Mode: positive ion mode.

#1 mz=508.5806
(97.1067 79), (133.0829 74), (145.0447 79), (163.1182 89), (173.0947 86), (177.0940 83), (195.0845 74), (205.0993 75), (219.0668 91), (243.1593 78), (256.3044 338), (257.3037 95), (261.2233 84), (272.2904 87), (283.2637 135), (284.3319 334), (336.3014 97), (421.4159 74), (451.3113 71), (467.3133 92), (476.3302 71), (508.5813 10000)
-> Tentative composition C35H74N+. RT = 449 s

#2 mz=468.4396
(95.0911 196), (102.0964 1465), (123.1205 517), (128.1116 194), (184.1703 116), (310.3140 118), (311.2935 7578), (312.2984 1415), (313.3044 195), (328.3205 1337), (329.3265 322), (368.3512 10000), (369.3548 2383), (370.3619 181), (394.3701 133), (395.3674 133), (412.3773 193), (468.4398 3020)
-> Ion formula C29H58NO3+; adduct and structure open. This scan alone may not settle the call. RT = 437 s

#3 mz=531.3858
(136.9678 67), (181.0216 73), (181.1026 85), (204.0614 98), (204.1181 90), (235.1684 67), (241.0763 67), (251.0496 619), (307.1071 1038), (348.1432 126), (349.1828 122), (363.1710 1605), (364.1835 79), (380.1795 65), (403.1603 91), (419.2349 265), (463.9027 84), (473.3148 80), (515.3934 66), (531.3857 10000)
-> Ion formula C27H56NaO8+; adduct and structure open. Another ion of the same compound would help confirm this. RT = 421 s

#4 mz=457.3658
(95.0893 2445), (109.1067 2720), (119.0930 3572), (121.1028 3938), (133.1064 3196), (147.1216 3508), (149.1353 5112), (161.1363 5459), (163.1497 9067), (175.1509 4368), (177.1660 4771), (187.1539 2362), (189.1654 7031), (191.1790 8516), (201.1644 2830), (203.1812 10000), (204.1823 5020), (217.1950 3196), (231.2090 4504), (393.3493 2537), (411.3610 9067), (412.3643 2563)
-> Ion formula C30H49O3+; adduct and structure open. This scan alone may not settle the call. RT = 433 s

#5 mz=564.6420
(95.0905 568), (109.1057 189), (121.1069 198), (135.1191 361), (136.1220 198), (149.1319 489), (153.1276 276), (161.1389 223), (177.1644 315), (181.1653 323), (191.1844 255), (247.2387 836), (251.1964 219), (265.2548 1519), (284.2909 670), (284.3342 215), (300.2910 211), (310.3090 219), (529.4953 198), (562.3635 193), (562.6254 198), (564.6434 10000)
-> Tentative composition C39H82N+. RT = 467 s

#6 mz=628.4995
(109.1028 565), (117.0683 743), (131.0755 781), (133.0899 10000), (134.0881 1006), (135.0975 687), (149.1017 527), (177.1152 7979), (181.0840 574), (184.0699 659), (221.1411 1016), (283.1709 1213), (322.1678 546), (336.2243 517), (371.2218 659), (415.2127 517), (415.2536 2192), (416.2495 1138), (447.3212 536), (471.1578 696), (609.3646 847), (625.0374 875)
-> Tentative composition C32H70NO10+. Confidence 0.79. RT = 436 s.
Peaks:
- 109.1028: C8H13+
- 177.1152: C11H15NO+•
- 221.1411: C13H19NO2+•
- 283.1709: C19H23O2+
- 415.2536: C18H39O10+
- 416.2495: C17H38NO10+

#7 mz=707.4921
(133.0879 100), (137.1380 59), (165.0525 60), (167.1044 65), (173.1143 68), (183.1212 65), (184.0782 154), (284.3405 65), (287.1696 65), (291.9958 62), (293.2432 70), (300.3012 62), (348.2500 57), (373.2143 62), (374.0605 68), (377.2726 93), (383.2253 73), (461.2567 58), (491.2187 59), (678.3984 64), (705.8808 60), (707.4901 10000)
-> Tentative composition C35H72NaO12+. Another ion of the same compound would help confirm this. RT = 416 s

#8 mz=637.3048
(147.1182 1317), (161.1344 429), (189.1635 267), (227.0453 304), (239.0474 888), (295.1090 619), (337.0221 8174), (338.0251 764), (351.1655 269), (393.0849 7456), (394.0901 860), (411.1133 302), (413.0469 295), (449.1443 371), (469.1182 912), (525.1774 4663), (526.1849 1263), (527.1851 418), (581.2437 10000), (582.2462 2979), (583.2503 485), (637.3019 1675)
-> Tentative composition C33H51O8P2+. RT = 454 s

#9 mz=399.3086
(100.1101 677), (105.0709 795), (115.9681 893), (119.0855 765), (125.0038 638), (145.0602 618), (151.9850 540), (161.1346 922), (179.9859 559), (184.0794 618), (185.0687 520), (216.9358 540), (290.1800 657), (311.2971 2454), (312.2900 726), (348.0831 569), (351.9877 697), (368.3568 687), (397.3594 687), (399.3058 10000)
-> Fragments with one fitting formula: 119.0855 C9H11+, 105.0709 C8H9+. Formula: undetermined. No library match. RT = 429 s

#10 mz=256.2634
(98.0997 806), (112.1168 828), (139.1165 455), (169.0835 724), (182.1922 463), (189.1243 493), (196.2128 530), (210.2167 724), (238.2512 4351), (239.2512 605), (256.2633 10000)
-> Tentative composition C16H34NO+. RT = 479 s

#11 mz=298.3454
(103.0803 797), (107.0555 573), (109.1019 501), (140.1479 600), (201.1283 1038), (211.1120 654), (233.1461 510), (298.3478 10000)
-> Tentative composition C20H44N+. RT = 456 s

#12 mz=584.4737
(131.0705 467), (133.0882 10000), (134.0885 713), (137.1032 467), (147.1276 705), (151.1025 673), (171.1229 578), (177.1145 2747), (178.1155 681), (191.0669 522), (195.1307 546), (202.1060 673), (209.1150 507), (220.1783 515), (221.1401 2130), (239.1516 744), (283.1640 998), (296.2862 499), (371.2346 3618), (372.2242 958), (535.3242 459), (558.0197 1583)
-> Tentative composition C30H66NO9+. RT = 438 s

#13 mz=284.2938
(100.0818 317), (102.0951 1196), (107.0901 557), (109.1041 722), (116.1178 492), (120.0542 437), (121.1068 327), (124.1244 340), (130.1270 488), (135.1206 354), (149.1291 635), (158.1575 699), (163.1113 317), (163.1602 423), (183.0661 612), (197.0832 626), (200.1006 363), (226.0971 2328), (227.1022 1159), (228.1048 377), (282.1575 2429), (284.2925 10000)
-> Formula: undetermined. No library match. RT = 469 s

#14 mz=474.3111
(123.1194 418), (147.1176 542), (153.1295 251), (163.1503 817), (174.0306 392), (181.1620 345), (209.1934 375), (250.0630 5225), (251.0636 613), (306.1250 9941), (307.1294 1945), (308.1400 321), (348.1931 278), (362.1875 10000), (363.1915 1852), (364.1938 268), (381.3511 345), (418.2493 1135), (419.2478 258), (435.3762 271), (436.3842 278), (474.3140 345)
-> Tentative composition C28H45NO3P+. Confidence 0.72. RT = 471 s.
Peaks:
- 147.1176: C11H15+
- 250.0630: C12H13NO3P+
- 306.1250: C16H21NO3P+
- 362.1875: C20H29NO3P+
- 474.3140: C28H45NO3P+ (precursor)
Structure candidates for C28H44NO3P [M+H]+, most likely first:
- CC(C)(C)c1ccc(OP(N)(=O)Oc2ccc(C(C)(C)C)cc2C(C)(C)C)c(C(C)(C)C)c1 (in silico): 18%
- something else: 82%

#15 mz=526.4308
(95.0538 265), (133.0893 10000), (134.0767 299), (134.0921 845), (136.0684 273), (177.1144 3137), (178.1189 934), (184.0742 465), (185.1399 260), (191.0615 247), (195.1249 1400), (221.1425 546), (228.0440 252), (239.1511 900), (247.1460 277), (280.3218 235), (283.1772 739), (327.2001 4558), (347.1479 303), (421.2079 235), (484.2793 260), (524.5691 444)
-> Tentative composition C27H60NO8+. The call may need more than this one scan. Confidence 0.74. RT = 420 s.
Peaks:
- 195.1249: C8H19O5+
- 239.1511: C10H23O6+
- 283.1772: C12H27O7+

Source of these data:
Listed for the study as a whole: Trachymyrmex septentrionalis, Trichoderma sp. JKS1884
Mass spectrometer: maXis
Study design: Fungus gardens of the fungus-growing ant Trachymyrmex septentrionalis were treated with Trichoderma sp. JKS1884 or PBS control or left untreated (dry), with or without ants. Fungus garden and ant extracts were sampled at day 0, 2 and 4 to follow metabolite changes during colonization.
Material: ants
Time: day 4
Treatment: untreated (dry)
Extract: dichloromethane:methanol 2:1
Title: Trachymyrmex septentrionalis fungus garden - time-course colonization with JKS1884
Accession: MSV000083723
